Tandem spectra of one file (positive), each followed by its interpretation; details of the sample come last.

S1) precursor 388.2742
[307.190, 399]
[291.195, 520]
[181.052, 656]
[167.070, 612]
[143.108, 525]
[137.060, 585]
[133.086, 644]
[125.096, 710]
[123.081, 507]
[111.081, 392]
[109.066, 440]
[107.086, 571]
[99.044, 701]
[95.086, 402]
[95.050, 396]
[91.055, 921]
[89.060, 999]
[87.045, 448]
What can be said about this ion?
Small ions: 133.086 C6H13O3+, 125.096 C8H13O+, 123.081 C8H11O+, 111.081 C7H11O+, 107.086 C8H11+, 99.044 C5H7O2+, 95.086 C7H11+, 95.050 C6H7O+, 91.055 C7H7+, 89.060 C4H9O2+, 87.045 C4H7O2+. Often a marker: 133.086 (polyethylene glycol unit), 91.055 (benzyl or tropylium), 89.060 (polyethylene glycol unit); isomers are possible. It comes off at 3.3 min.

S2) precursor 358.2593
[358.260, 164] = C19H36NO5+ (precursor)
[296.193, 211]
[295.190, 817] = C17H27O4+ (loss of C2H9NO)
[277.180, 155] = C17H25O3+ (loss of C2H11NO2)
[210.120, 155]
[209.117, 999]
[155.109, 114]
[153.091, 97] = C9H13O2+
[137.060, 139] = C8H9O2+
[127.112, 120] = C8H15O+
[125.096, 110] = C8H13O+
[125.060, 116] = C7H9O2+
[123.081, 108] = C8H11O+
[107.086, 107] = C8H11+
[99.045, 148] = C5H7O2+
[95.086, 122] = C7H11+
[95.050, 137] = C6H7O+
[93.070, 100] = C7H9+
What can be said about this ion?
Ion C19H36NO5+, likely [M+NH4]+ of C19H32O5; structure open. This scan alone may not settle the call. It comes off at 3.5 min.

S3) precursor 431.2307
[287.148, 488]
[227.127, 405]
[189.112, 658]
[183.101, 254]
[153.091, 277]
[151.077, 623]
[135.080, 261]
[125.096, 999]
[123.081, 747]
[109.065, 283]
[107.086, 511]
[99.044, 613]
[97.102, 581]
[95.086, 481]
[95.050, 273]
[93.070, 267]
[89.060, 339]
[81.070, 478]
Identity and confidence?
Small ions: 135.080 C9H11O+, 125.096 C8H13O+, 123.081 C8H11O+, 109.065 C7H9O+, 107.086 C8H11+, 99.044 C5H7O2+, 97.102 C7H13+, 95.086 C7H11+, 95.050 C6H7O+, 93.070 C7H9+, 89.060 C4H9O2+, 81.070 C6H9+. Often a marker: 89.060 (polyethylene glycol unit); isomers are possible. It comes off at 3.4 min.

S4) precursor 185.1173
[153.055, 215]
[149.096, 126] = C10H13O+ (loss of 2 H2O)
[139.112, 499] = C9H15O+ (loss of CH2O2)
[133.101, 228]
[123.117, 533] = C9H15+ (loss of CH2O3)
[121.101, 999] = C9H13+ (loss of CH2O2 + H2O)
[111.117, 143] = C8H15+ (loss of C2H2O3)
[109.103, 128]
[107.086, 260] = C8H11+ (loss of C2H6O3)
[97.102, 643] = C7H13+ (loss of C3H4O3)
[97.065, 438] = C6H9O+ (loss of C4H8O2)
[95.086, 545] = C7H11+ (loss of C3H6O3)
[93.070, 921] = C7H9+ (loss of C3H8O3)
[85.029, 235] = C4H5O2+
[83.086, 254] = C6H11+
[83.050, 239] = C5H7O+
[81.070, 903] = C6H9+
[79.055, 390] = C6H7+
What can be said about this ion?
Ion C10H17O3+, likely [M+H]+ of C10H16O3; structure open. It comes off at 3.3 min.

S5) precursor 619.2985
[323.149, 14]
[322.147, 152]
[321.143, 999] = C12H27NaO6P+
[221.055, 84] = C6H15NaO5P+
[203.044, 67]
[146.982, 263]
[141.089, 12]
[133.086, 18]
[89.060, 29]
[87.045, 11]
Best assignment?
Tentative composition C24H54NaO12P2+. It comes off at 3.3 min.

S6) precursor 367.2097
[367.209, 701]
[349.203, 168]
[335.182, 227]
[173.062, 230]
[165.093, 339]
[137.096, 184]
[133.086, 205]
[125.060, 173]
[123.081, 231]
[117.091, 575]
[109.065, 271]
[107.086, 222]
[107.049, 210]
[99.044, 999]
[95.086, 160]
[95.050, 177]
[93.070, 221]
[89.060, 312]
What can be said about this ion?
Small ions: 137.096 C9H13O+, 133.086 C6H13O3+, 125.060 C7H9O2+, 123.081 C8H11O+, 117.091 C6H13O2+, 109.065 C7H9O+, 107.086 C8H11+, 107.049 C7H7O+, 99.044 C5H7O2+, 95.086 C7H11+, 95.050 C6H7O+, 93.070 C7H9+, 89.060 C4H9O2+. Often a marker: 133.086 (polyethylene glycol unit), 89.060 (polyethylene glycol unit); isomers are possible. It comes off at 3.3 min.

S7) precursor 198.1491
[198.149, 999] = C11H20NO2+ (precursor)
[181.122, 78] = C11H17O2+ (loss of NH3)
[181.086, 77]
[155.070, 257]
[153.091, 96] = C9H13O2+ (loss of C2H7N)
[140.047, 940]
[135.117, 88] = C10H15+ (loss of CH5NO2)
[123.044, 211]
[121.101, 76] = C9H13+ (loss of C2H7NO2)
[107.086, 78] = C8H11+ (loss of C3H9NO2)
[107.049, 91] = C7H7O+ (loss of C4H13NO)
[100.076, 103] = C5H10NO+ (loss of C6H10O)
[98.060, 89] = C5H8NO+
[95.086, 146] = C7H11+
[95.050, 320] = C6H7O+
[93.070, 117] = C7H9+
[86.061, 500] = C4H8NO+
[85.029, 156] = C4H5O2+
Annotation?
Composition C11H20NO2+; not identified further. It comes off at 3.4 min.

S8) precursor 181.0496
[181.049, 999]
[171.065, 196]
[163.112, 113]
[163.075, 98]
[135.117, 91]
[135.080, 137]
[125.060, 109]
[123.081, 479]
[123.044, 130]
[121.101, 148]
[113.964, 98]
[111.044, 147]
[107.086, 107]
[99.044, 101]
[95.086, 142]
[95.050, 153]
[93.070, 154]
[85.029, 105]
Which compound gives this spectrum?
Composition C9H9O4+; not identified further. It comes off at 3.4 min.

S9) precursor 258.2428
[258.243, 999] = C15H32NO2+ (precursor)
[212.165, 46]
[201.164, 29]
[181.122, 20]
[158.190, 121] = C10H24N+
[155.107, 25]
[141.091, 63] = C8H13O2+
[133.103, 25]
[119.087, 20]
[109.101, 23] = C8H13+
[107.086, 17] = C8H11+
[101.060, 139] = C5H9O2+
[99.046, 25]
[95.086, 43] = C7H11+
[93.070, 21] = C7H9+
[86.061, 44] = C4H8NO+
[83.050, 28] = C5H7O+
[81.070, 19] = C6H9+
Identity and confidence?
Ion C15H32NO2+, likely [M+H]+ of C15H31NO2; structure open. It comes off at 3.4 min.

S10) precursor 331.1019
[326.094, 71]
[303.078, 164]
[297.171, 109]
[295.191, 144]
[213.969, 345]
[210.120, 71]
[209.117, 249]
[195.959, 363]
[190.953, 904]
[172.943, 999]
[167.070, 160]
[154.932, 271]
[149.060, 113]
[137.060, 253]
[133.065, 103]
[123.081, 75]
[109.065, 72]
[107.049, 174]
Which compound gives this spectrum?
Small ions: 123.081 C8H11O+, 109.065 C7H9O+, 107.049 C7H7O+. It comes off at 3.4 min.

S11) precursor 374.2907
[374.290, 208] = C20H40NO5+ (precursor)
[312.225, 290]
[311.221, 999] = C18H31O4+ (loss of C2H9NO)
[294.214, 195]
[293.211, 809] = C18H29O3+ (loss of C2H11NO2)
[275.200, 264] = C18H27O2+ (loss of C2H13NO3)
[212.172, 174]
[211.169, 954] = C13H23O2+
[193.159, 571] = C13H21O+
[189.127, 172] = C13H17O+
[175.148, 244] = C13H19+
[169.122, 165] = C10H17O2+
[155.106, 292] = C9H15O2+
[127.112, 279] = C8H15O+
[125.096, 247] = C8H13O+
[107.086, 256] = C8H11+
[105.070, 167] = C8H9+
[99.044, 172] = C5H7O2+
What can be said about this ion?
Tentative composition C20H40NO5+. This scan alone may not settle the call. It comes off at 3.4 min.

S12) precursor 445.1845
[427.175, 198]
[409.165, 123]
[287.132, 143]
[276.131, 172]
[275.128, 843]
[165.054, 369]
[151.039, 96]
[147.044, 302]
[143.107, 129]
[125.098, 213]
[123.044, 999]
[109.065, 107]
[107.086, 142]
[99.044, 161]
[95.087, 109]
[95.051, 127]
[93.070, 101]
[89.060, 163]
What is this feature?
Losses from the precursor: H2O to 427.175, 2 H2O to 409.165. Small ions: 143.107 C8H15O2+, 123.044 C7H7O2+, 109.065 C7H9O+, 107.086 C8H11+, 99.044 C5H7O2+, 93.070 C7H9+, 89.060 C4H9O2+. Often a marker: 89.060 (polyethylene glycol unit); isomers are possible. It comes off at 3.4 min.

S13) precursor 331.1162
[331.117, 999] = C18H19O6+ (precursor)
[316.090, 183]
[315.086, 225] = C17H15O6+ (loss of CH4)
[313.171, 166]
[295.154, 168]
[279.195, 320]
[189.112, 297]
[167.070, 257] = C9H11O3+
[155.109, 133]
[149.062, 183]
[137.060, 326] = C8H9O2+
[125.096, 260] = C8H13O+
[125.060, 249] = C7H9O2+
[109.065, 233] = C7H9O+
[107.087, 153]
[97.103, 169]
[97.065, 163] = C6H9O+
[81.070, 127] = C6H9+
What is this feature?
Tentative composition C18H19O6+. This scan alone may not settle the call. It comes off at 3.3 min.

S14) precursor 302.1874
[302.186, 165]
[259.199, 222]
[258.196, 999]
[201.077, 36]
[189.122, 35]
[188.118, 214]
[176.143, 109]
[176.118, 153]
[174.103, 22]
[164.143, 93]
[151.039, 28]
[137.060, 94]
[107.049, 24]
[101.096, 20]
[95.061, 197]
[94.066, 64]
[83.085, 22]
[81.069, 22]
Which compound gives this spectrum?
Small ions: 164.143 C11H18N+, 95.061 C5H7N2+, 94.066 C6H8N+. Candidate ion formulas, none certain: C17H24N3O2+ (score 0.43, explains 76%). It comes off at 3.3 min.

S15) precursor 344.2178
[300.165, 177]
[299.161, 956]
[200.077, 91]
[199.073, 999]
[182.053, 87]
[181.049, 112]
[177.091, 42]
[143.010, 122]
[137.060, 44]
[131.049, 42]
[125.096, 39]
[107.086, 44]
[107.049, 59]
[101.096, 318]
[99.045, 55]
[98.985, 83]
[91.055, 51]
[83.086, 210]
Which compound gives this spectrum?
Losses from the precursor: C2H7N to 299.161. Small ions: 107.049 C7H7O+, 101.096 C6H13O+, 99.045 C5H7O2+, 91.055 C7H7+, 83.086 C6H11+. It comes off at 3.3 min.

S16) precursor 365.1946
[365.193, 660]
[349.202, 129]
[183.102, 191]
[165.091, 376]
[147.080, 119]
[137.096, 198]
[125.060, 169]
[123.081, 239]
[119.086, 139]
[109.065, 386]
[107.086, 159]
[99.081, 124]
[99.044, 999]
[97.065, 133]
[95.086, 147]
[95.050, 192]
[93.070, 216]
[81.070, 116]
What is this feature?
Candidate ion formulas, none certain: C20H29O6+ (score 0.86, explains 100%). Top candidate: [M+H]+ of C20H28O6. Assuming C20H29O6+: peaks explained: 183.102 C10H15O3+, 165.091 C10H13O2+, 147.080 C10H11O+, 137.096 C9H13O+, 125.060 C7H9O2+, 123.081 C8H11O+, 119.086 C9H11+, 109.065 C7H9O+, 107.086 C8H11+, 99.081 C6H11O+, 99.044 C5H7O2+, 97.065 C6H9O+, 95.086 C7H11+, 95.050 C6H7O+, 93.070 C7H9+, 81.070 C6H9+. It comes off at 3.3 min.

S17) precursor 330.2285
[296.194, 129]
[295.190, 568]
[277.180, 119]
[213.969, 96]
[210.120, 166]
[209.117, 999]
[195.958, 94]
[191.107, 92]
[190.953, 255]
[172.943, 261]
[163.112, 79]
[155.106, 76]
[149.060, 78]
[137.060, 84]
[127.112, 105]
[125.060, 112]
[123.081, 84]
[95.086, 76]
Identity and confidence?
Ion C17H32NO5+, likely [M+NH4]+ of C17H28O5; structure open. Some main peaks are unassigned, so the spectrum may be mixed. It comes off at 3.5 min.

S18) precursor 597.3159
[301.167, 19]
[300.165, 147]
[299.161, 999] = C12H28O6P+
[243.099, 18]
[200.076, 53]
[199.073, 782] = C6H16O5P+
[184.073, 284] = C9H12O4+•
[167.070, 18]
[143.010, 83] = C2H8O5P+
[133.086, 14]
[125.000, 41] = C2H6O4P+
[107.049, 20]
[102.100, 16]
[101.096, 228] = C6H13O+
[98.985, 64] = H4O4P+
[89.060, 23]
[86.097, 28]
[83.086, 129] = C6H11+
Identity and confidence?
Tentative composition C24H55O12P2+. It comes off at 3.3 min.

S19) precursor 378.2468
[361.178, 470]
[349.179, 297]
[337.108, 170]
[203.070, 283] = C12H11O3+
[187.112, 320] = C13H15O+
[185.096, 139] = C13H13O+
[173.060, 394] = C11H9O2+
[157.065, 131] = C11H9O+
[147.080, 234] = C10H11O+
[145.065, 183] = C10H9O+
[133.065, 199] = C9H9O+
[125.096, 134] = C8H13O+
[107.086, 160] = C8H11+
[107.049, 999] = C7H7O+
[101.060, 133] = C5H9O2+
[95.086, 133] = C7H11+
[83.050, 159] = C5H7O+
[81.034, 188] = C5H5O+
What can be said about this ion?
Tentative composition C18H36NO7+. This scan alone may not settle the call. It comes off at 3.3 min.

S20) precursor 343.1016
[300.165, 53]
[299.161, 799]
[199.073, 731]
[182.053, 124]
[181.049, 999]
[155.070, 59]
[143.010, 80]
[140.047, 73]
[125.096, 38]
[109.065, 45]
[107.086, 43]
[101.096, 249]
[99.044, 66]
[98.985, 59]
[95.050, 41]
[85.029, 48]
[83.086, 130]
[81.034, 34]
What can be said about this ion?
Composition C15H19O9+; not identified further. This scan alone may not settle the call. Some main peaks are unassigned, so the spectrum may be mixed. It comes off at 3.2 min.

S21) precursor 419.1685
[383.149, 161] = C22H23O6+ (loss of 2 H2O)
[351.122, 89] = C21H19O5+ (loss of CH8O3)
[343.117, 94] = C19H19O6+ (loss of C3H8O2)
[331.113, 286]
[330.109, 999] = C18H18O6+•
[316.089, 132]
[315.086, 599] = C17H15O6+
[291.101, 65] = C19H15O3+
[247.096, 126] = C14H15O4+
[217.086, 246] = C13H13O3+
[205.086, 244] = C12H13O3+
[187.075, 67] = C12H11O2+
[173.060, 167] = C11H9O2+
[168.073, 76]
[167.070, 534] = C9H11O3+
[159.081, 66] = C11H11O+
[145.065, 63] = C10H9O+
[107.049, 95] = C7H7O+
Which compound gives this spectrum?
[M+H]+ of C22H26O8; probably syringaresinol, COc1cc(C2OCC3C(c4cc(OC)c(O)c(OC)c4)OCC23)cc(OC)c1O or a near isomer. It comes off at 3.3 min.
Candidates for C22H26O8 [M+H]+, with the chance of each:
- syringaresinol, COc1cc(C2OCC3C(c4cc(OC)c(O)c(OC)c4)OCC23)cc(OC)c1O: 33%
- not listed: 67%

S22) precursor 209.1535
[163.112, 681] = C11H15O+ (loss of C2H6O)
[153.091, 300] = C9H13O2+ (loss of C4H8)
[149.060, 999]
[145.101, 470] = C11H13+ (loss of C2H8O2)
[135.117, 750] = C10H15+ (loss of C3H6O2)
[133.101, 245] = C10H13+ (loss of C3H8O2)
[121.101, 267] = C9H13+ (loss of C4H8O2)
[121.065, 418] = C8H9O+ (loss of C5H12O)
[119.086, 232] = C9H11+ (loss of C4H10O2)
[107.086, 600] = C8H11+
[106.042, 247] = C7H6O+•
[105.034, 297] = C7H5O+
[99.044, 265] = C5H7O2+
[95.086, 642] = C7H11+
[95.050, 229] = C6H7O+
[93.070, 677] = C7H9+
[81.070, 317] = C6H9+
[79.055, 311] = C6H7+
Best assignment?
Composition C13H21O2+; not identified further. It comes off at 3.4 min.

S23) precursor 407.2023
[407.202, 999] = C20H32NaO7+ (precursor)
[389.192, 74]
[373.186, 107]
[293.135, 152] = C14H22NaO5+
[265.141, 83] = C13H22NaO4+
[252.129, 153]
[251.125, 981] = C12H20NaO4+
[245.138, 92] = C12H21O5+
[227.127, 76] = C12H19O4+
[215.127, 83]
[213.111, 102] = C11H17O4+
[133.086, 118] = C6H13O3+
[125.096, 113] = C8H13O+
[123.044, 112] = C7H7O2+
[109.065, 94] = C7H9O+
[99.044, 102] = C5H7O2+
[89.060, 185] = C4H9O2+
[83.086, 109] = C6H11+
Annotation?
Ion C20H32NaO7+, likely [M+Na]+ of C20H32O7; structure open. This scan alone may not settle the call. It comes off at 3.3 min.

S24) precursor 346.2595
[312.225, 231]
[311.221, 906] = C18H31O4+ (loss of H2O + NH3)
[294.214, 175]
[293.211, 682] = C18H29O3+ (loss of 2 H2O + NH3)
[275.200, 369] = C18H27O2+ (loss of H9NO3)
[211.169, 208] = C13H23O2+
[193.159, 186]
[189.128, 187] = C13H17O+
[155.107, 433] = C9H15O2+
[151.112, 155] = C10H15O+
[141.091, 161] = C8H13O2+
[127.112, 387] = C8H15O+
[125.096, 999] = C8H13O+
[123.081, 218] = C8H11O+
[113.964, 165]
[109.101, 173] = C8H13+
[107.086, 193] = C8H11+
[99.044, 221] = C5H7O2+
Which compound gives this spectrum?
Ion C18H36NO5+, likely [M+NH4]+ of C18H32O5; structure open. It comes off at 3.5 min.

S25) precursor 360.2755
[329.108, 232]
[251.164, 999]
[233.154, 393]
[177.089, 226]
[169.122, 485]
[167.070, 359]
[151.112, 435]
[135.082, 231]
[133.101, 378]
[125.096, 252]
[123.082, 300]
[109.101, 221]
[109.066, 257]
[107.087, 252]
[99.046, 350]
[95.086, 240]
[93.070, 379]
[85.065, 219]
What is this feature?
Small ions: 169.122 C10H17O2+, 151.112 C10H15O+, 133.101 C10H13+, 125.096 C8H13O+, 109.101 C8H13+, 95.086 C7H11+, 93.070 C7H9+, 85.065 C5H9O+. Candidate ion formulas, none certain: C19H38NO5+ (score 0.09, explains 50%). It comes off at 3.5 min.

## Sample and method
Listed for the study as a whole: Homo sapiens, environmental samples
Instrument: Orbitrap (Q-Exactive)
Study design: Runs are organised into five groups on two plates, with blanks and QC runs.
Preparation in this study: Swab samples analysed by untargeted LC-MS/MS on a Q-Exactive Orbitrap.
Material: swab
